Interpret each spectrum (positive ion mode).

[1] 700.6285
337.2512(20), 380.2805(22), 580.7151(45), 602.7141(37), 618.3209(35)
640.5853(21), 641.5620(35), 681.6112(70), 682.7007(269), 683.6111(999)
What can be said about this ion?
Best ion formula, uncertain: C42H86NO4S+. Eluted at 1632 s.

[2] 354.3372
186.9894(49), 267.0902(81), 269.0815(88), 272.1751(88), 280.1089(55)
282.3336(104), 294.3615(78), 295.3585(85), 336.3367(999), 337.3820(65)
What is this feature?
Best ion formula, uncertain: C22H44NO2+. A better scan would help confirm this. Much of the strong signal is not assigned to this ion. Eluted at 1588 s.

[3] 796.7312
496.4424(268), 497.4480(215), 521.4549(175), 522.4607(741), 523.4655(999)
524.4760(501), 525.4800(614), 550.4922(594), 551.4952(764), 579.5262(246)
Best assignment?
Best ion formula, uncertain: C49H96NO6+. The selected precursor is its M+2 isotope peak. Eluted at 1642 s.

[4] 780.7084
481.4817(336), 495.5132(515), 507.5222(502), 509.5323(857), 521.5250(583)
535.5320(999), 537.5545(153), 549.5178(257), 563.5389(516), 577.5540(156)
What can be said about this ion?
Best ion formula, uncertain: C48H94NO6+. Eluted at 1622 s.

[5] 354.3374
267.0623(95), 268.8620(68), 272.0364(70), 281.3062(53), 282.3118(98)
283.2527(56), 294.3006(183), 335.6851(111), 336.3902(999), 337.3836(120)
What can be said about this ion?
Best ion formula, uncertain: C22H44NO2+. Much of the strong signal is not assigned to this ion. Eluted at 1618 s.

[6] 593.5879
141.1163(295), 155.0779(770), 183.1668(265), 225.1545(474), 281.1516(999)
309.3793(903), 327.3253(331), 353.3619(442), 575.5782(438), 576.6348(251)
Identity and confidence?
Best ion formula, uncertain: C39H77O3+. This ion alone may not settle the call. Much of the strong signal is not assigned to this ion. Eluted at 1564 s.

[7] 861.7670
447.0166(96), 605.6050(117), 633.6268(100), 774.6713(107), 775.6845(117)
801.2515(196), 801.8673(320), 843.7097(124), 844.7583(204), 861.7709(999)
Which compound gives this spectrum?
Best ion formula, uncertain: C53H101N2O6+. This ion alone may not settle the call. Eluted at 1641 s.

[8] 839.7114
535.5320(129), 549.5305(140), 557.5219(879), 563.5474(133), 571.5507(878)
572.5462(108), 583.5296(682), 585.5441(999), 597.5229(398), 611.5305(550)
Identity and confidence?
The ion is C52H96NaO6+. This ion alone may not settle the call. Eluted at 1655 s.

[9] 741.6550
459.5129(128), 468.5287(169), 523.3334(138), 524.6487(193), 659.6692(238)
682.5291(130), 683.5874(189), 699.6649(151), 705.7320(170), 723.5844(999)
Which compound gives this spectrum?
Best ion formula, uncertain: C44H89N2O4S+. This ion alone may not settle the call. Eluted at 1633 s.

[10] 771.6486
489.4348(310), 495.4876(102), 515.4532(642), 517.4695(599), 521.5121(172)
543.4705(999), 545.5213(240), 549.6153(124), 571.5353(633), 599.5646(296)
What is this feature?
The ion is C47H88NaO6+. This ion alone may not settle the call. Eluted at 1608 s.

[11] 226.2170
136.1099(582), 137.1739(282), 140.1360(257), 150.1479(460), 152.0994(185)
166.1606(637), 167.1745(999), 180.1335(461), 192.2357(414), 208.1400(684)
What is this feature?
Best ion formula, uncertain: C14H28NO+. A better scan would help confirm this. Much of the strong signal is not assigned to this ion. Eluted at 1598 s.

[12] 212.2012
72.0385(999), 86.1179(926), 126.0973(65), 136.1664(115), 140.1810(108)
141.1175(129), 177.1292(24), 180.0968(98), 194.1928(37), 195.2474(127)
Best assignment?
Best ion formula, uncertain: C13H26NO+. A better scan would help confirm this. Much of the strong signal is not assigned to this ion. Eluted at 1593 s.

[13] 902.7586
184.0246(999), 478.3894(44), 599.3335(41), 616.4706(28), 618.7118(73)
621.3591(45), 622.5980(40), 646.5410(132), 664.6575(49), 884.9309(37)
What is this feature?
A weak lead: PC 44:0, C52H104NO8P, [M+H]+. A better scan would help confirm this. Eluted at 1599 s.
Assigned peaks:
m/z 184.0246 C7H6NO5+
m/z 478.3894 C29H52NO4+

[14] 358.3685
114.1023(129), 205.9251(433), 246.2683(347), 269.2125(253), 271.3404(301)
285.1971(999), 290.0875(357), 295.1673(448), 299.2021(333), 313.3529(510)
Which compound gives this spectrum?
Best ion formula, uncertain: C22H48NO2+. Much of the strong signal is not assigned to this ion. Eluted at 1600 s.

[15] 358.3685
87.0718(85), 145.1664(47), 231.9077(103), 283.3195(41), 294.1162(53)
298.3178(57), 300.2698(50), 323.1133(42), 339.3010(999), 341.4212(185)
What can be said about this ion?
Best ion formula, uncertain: C22H48NO2+. Much of the strong signal is not assigned to this ion. Eluted at 1571 s.

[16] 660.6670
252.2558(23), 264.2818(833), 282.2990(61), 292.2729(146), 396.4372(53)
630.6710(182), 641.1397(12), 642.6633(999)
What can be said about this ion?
The ion is C44H86NO2+. A better scan would help confirm this. Eluted at 1573 s.

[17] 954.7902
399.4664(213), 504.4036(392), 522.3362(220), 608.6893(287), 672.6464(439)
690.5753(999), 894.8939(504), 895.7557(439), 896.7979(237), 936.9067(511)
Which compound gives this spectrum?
Best ion formula, uncertain: C56H109NO8P+. This ion alone may not settle the call. Eluted at 1591 s.

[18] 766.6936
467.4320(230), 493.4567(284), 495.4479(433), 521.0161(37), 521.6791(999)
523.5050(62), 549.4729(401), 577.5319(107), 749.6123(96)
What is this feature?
Best ion formula, uncertain: C47H92NO6+. Eluted at 1605 s.

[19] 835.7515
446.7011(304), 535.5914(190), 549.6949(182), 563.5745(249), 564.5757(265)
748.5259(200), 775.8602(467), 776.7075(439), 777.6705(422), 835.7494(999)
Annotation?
Best ion formula, uncertain: C51H99N2O6+. This ion alone may not settle the call. Eluted at 1640 s.

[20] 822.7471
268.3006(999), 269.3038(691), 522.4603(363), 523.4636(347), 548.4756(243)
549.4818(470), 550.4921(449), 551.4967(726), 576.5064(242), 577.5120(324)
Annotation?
The ion is C51H98NO6+. The selected precursor is its M+2 isotope peak. Eluted at 1641 s.

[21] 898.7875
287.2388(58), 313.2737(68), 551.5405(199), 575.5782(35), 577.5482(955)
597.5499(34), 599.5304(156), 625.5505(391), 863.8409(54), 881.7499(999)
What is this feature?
Best ion formula, uncertain: C57H104NO6+. A better scan would help confirm this. Eluted at 1663 s.

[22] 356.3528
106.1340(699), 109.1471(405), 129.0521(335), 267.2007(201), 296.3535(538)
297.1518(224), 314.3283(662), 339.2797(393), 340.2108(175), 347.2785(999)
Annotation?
The ion is C22H46NO2+. Much of the strong signal is not assigned to this ion. Eluted at 1588 s.

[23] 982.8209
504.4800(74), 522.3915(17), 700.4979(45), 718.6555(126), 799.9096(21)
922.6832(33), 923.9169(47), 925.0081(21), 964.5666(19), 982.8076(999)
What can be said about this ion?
The ion is C58H113NO8P+. This ion alone may not settle the call. Eluted at 1627 s.

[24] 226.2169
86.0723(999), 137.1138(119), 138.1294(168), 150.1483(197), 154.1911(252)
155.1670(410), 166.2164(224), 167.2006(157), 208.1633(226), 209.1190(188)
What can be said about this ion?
Best ion formula, uncertain: C14H28NO+. Eluted at 1634 s.

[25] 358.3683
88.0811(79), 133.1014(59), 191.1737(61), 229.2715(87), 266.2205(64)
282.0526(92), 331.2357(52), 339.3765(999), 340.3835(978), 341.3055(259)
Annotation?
Best ion formula, uncertain: C22H48NO2+. A better scan would help confirm this. Eluted at 1621 s.

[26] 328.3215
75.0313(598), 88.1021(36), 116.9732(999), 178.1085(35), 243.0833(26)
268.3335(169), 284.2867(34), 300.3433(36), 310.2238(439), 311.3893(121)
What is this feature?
The ion is C20H42NO2+. Much of the strong signal is not assigned to this ion. Eluted at 1623 s.

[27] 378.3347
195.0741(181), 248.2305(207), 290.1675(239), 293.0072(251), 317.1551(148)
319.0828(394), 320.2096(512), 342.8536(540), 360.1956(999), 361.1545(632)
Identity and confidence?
The ion is C22H45NNaO2+. This ion alone may not settle the call. Much of the strong signal is not assigned to this ion. Eluted at 1588 s.

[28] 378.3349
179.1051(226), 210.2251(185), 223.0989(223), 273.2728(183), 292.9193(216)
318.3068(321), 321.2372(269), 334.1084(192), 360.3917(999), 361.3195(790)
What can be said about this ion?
The ion is C22H45NNaO2+. This ion alone may not settle the call. Much of the strong signal is not assigned to this ion. Eluted at 1620 s.

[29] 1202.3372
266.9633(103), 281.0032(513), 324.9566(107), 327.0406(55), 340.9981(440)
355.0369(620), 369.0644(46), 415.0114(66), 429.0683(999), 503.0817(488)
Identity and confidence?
Likely siloxane background ion. A better scan would help confirm this. Eluted at 1560 s.

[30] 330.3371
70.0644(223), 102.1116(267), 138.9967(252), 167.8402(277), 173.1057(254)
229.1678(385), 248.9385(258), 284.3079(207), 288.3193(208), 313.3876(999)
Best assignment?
Best ion formula, uncertain: C20H44NO2+. Much of the strong signal is not assigned to this ion. Eluted at 1568 s.

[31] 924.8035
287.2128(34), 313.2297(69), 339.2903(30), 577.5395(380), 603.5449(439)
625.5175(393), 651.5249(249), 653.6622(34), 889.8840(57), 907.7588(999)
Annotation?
The ion is C59H106NO6+. A better scan would help confirm this. Eluted at 1663 s.

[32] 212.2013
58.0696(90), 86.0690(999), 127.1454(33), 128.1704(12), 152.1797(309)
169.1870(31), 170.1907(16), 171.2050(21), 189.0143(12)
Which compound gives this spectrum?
Best ion formula, uncertain: C13H26NO+. A better scan would help confirm this. Much of the strong signal is not assigned to this ion. Eluted at 1656 s.

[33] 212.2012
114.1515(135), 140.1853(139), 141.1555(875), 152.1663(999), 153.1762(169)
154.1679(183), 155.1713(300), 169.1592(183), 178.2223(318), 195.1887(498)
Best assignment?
Best ion formula, uncertain: C13H26NO+. Much of the strong signal is not assigned to this ion. Eluted at 1628 s.

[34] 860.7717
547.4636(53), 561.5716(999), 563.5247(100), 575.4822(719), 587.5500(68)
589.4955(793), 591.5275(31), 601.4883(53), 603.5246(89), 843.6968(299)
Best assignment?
Best ion formula, uncertain: C54H102NO6+. Much of the strong signal is not assigned to this ion. Eluted at 1655 s.

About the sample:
Species: Homo sapiens
Mass spectrometer: LTQ Orbitrap Velos
Study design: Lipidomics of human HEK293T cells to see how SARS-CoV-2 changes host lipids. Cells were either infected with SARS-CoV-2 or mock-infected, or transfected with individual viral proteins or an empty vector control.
Treatment: viral protein NSP10 plasmid
Material: cells
Strain: HEK293T
Time: 48 h
Dataset: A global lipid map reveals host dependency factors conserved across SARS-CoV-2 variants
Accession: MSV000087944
